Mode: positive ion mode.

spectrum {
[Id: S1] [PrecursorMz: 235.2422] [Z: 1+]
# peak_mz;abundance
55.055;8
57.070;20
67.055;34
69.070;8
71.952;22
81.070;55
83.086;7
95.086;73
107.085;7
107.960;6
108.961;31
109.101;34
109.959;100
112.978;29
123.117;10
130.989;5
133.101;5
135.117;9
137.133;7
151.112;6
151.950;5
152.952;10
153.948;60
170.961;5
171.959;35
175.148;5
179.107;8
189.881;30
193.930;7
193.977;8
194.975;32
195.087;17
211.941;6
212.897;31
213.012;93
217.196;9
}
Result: Ion formula C17H31+; adduct and structure open. A better scan would help confirm this. Some main peaks are unassigned, so the spectrum may be mixed. RT = 7.5 min

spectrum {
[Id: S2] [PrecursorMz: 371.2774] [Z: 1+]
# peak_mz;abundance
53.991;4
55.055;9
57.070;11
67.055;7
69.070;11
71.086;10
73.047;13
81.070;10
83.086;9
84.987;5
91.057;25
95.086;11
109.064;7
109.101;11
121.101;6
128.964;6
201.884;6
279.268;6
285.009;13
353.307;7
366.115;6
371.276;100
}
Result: Best ion formula, uncertain: C19H40NaO5+. Another ion of the same compound would help confirm this. RT = 6.8 min.
Peak formulas, by exact mass: 55.055 C4H7+; 57.070 C4H9+; 67.055 C5H7+; 69.070 C5H9+; 71.086 C5H11+; 81.070 C6H9+; 83.086 C6H11+; 95.086 C7H11+; 109.064 C7H9O+; 109.101 C8H13+; 121.101 C9H13+; 279.268 C19H35O+ (H5NaO4 lost); 371.276 C19H40NaO5+ (precursor)

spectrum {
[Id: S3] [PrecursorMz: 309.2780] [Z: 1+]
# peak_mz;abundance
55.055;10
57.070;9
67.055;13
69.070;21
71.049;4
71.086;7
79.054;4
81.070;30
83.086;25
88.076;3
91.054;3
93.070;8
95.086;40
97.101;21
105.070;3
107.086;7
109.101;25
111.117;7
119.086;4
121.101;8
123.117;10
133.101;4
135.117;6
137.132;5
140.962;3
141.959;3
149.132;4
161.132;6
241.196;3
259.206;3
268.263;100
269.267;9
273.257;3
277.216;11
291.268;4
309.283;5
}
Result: Ion formula C20H37O2+; adduct and structure open. Likely class: Fatty Acyls. RT = 7.7 min.
Peak formulas, by exact mass: 55.055 C4H7+; 57.070 C4H9+; 67.055 C5H7+; 69.070 C5H9+; 71.086 C5H11+; 79.054 C6H7+; 81.070 C6H9+; 83.086 C6H11+; 93.070 C7H9+; 95.086 C7H11+; 97.101 C7H13+; 107.086 C8H11+; 109.101 C8H13+; 111.117 C8H15+; 121.101 C9H13+; 123.117 C9H15+; 135.117 C10H15+; 137.132 C10H17+; 161.132 C12H17+; 291.268 C20H35O+ (H2O lost)

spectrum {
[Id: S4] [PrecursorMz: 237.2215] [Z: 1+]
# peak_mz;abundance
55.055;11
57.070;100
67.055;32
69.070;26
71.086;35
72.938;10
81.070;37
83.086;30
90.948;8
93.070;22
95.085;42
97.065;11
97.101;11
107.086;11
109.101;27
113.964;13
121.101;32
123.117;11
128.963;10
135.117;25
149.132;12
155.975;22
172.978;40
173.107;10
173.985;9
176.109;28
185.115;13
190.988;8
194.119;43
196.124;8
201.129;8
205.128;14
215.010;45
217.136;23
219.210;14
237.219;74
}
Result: Losses from the precursor: H2O to 219.210. By mass alone: 149.132 C11H17+, 135.117 C10H15+, 123.117 C9H15+, 121.101 C9H13+, 109.101 C8H13+, 107.086 C8H11+, 97.101 C7H13+, 97.065 C6H9O+, 95.085 C7H11+, 93.070 C7H9+, 83.086 C6H11+, 81.070 C6H9+, 71.086 C5H11+, 69.070 C5H9+, 67.055 C5H7+, 57.070 C4H9+, 55.055 C4H7+. No confident formula. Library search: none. RT = 7.6 min

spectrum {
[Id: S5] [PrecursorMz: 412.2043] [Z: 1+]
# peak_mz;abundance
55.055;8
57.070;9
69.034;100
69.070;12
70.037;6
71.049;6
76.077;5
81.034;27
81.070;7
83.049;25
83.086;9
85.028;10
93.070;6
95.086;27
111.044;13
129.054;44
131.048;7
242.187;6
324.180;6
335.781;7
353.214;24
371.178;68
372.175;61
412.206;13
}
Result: By mass alone: 111.044 C6H7O2+, 95.086 C7H11+, 93.070 C7H9+, 85.028 C4H5O2+, 83.086 C6H11+, 83.049 C5H7O+, 81.070 C6H9+, 81.034 C5H5O+, 71.049 C4H7O+, 69.070 C5H9+, 69.034 C4H5O+, 57.070 C4H9+, 55.055 C4H7+. No confident formula. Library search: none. RT = 7.8 min

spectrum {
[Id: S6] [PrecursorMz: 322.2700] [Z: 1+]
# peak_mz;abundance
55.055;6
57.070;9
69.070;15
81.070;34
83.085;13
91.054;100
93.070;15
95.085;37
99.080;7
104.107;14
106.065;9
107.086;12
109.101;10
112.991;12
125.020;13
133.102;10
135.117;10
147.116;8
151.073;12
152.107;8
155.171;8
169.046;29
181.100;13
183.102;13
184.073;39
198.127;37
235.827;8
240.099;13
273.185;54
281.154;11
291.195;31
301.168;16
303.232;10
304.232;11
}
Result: By mass alone: 109.101 C8H13+, 107.086 C8H11+, 106.065 C7H8N+, 104.107 C5H14NO+, 95.085 C7H11+, 93.070 C7H9+, 91.054 C7H7+, 83.085 C6H11+, 81.070 C6H9+, 69.070 C5H9+, 57.070 C4H9+, 55.055 C4H7+. Often a marker: 91.054 (benzyl or tropylium); isomers are possible. No confident formula. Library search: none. RT = 6.4 min

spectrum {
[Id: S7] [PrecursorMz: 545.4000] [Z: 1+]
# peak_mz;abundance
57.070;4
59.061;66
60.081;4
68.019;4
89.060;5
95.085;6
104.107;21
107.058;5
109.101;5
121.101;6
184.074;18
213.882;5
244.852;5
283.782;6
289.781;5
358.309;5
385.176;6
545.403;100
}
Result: By mass alone: 121.101 C9H13+, 109.101 C8H13+, 104.107 C5H14NO+, 95.085 C7H11+, 89.060 C4H9O2+, 60.081 C3H10N+, 59.061 C2H7N2+, 57.070 C4H9+. Often a marker: 104.107 (choline); isomers are possible. No confident formula. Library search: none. RT = 7.7 min

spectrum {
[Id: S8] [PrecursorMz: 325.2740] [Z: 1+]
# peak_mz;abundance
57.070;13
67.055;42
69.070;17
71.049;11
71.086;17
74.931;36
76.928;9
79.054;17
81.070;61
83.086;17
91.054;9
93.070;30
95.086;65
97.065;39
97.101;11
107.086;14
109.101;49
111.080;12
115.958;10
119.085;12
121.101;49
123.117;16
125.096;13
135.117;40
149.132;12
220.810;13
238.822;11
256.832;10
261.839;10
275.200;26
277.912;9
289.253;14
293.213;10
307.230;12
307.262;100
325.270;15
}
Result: Ion formula C20H37O3+; adduct and structure open. RT = 6.3 min.
Peak formulas, by exact mass: 57.070 C4H9+; 67.055 C5H7+; 69.070 C5H9+; 71.049 C4H7O+; 71.086 C5H11+; 79.054 C6H7+; 81.070 C6H9+; 83.086 C6H11+; 91.054 C7H7+; 93.070 C7H9+; 95.086 C7H11+; 97.065 C6H9O+; 97.101 C7H13+; 107.086 C8H11+; 109.101 C8H13+; 111.080 C7H11O+; 119.085 C9H11+; 121.101 C9H13+; 123.117 C9H15+; 125.096 C8H13O+; 135.117 C10H15+; 149.132 C11H17+; 289.253 C20H33O+ (2 H2O lost); 325.270 C20H37O3+ (precursor)

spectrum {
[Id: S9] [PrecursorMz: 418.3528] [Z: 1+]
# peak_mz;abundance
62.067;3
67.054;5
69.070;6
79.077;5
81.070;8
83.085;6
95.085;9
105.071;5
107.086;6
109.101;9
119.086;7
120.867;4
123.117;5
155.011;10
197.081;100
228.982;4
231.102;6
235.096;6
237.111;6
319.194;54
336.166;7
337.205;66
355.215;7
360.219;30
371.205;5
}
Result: Best ion formula, uncertain: C23H48NO5+. Another ion of the same compound would help confirm this. Some main peaks are unassigned, so the spectrum may be mixed. RT = 6.7 min

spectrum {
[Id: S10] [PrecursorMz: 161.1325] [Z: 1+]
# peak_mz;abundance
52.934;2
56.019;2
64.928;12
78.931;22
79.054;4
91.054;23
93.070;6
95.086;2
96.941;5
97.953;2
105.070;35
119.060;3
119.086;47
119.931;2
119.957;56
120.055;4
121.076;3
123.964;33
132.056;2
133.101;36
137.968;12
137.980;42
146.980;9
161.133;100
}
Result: Ion formula C12H17+; adduct and structure open. May be an in-source fragment. RT = 7.3 min

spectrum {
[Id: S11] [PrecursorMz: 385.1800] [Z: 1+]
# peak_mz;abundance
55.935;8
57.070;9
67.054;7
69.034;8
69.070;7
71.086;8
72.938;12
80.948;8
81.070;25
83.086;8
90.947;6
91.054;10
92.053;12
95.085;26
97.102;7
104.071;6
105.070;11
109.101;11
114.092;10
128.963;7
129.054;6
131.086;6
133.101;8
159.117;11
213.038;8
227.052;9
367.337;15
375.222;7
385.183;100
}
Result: By mass alone: 159.117 C12H15+, 133.101 C10H13+, 131.086 C10H11+, 114.092 C6H12NO+, 109.101 C8H13+, 105.070 C8H9+, 104.071 C4H10NO2+, 97.102 C7H13+, 95.085 C7H11+, 91.054 C7H7+, 83.086 C6H11+, 81.070 C6H9+, 71.086 C5H11+, 69.070 C5H9+, 69.034 C4H5O+, 67.054 C5H7+, 57.070 C4H9+. Often a marker: 91.054 (benzyl or tropylium); isomers are possible. No confident formula. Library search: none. RT = 8.0 min

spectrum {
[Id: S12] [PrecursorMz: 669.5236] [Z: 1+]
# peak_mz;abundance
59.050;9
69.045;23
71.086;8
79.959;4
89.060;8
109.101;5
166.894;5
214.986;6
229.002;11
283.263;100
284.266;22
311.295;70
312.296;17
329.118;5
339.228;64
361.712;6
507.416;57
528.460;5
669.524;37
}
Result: By mass alone: 109.101 C8H13+, 89.060 C4H9O2+, 71.086 C5H11+, 69.045 C3H5N2+, 59.050 C3H7O+. No confident formula. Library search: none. RT = 8.2 min

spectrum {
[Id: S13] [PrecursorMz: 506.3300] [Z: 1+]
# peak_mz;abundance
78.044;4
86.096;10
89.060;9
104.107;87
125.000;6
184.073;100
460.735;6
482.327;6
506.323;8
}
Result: By mass alone: 104.107 C5H14NO+, 89.060 C4H9O2+, 86.096 C5H12N+. Often a marker: 104.107 (choline); isomers are possible. Tentative formulas, best first: C23H49NNaO9+ (score 0.46, explains 86%). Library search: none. RT = 5.8 min

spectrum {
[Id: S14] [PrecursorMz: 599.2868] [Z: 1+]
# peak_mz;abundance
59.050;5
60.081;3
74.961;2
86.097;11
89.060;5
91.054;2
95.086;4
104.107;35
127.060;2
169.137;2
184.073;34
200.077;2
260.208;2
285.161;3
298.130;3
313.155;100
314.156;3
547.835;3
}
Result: By mass alone: 104.107 C5H14NO+, 86.097 C5H12N+, 59.050 C3H7O+. Often a marker: 104.107 (choline); isomers are possible. No confident formula. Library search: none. RT = 6.8 min

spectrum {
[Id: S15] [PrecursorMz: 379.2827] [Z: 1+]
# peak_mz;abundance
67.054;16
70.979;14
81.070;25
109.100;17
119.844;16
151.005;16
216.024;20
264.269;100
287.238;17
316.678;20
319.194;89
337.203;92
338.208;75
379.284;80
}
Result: Best ion formula, uncertain: C21H40NaO4+. Another ion of the same compound would help confirm this. RT = 6.5 min

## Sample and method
Sample origin: Mus musculus
Acquired on: Q Exactive
Strain: C57BL/6N
Extract: methanol-water (4:1)
Method: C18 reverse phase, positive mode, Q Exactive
Treatment: control (no sleep deprivation)
Material: serum
Health: healthy
Dataset: ONR Primary - plasma
Tags: sleep, GNPS, plasma, metabolomics
